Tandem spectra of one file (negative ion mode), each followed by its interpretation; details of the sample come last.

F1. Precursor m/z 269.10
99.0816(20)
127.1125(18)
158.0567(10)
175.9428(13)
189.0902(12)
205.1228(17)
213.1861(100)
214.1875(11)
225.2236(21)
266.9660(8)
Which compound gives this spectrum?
Unassigned. Retention 12.0 min. Collision energy 15.

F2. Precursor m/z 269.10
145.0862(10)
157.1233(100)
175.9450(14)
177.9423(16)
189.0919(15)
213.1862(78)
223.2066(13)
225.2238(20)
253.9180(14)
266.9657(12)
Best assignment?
Unknown. Retention 12.0 min. Collision energy 15.

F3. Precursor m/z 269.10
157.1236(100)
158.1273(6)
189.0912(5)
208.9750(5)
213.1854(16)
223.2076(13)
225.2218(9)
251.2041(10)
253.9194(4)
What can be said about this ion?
Unassigned. Retention 12.1 min. Collision energy 15.

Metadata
Acquired on: Waters SYNAPT G2-S
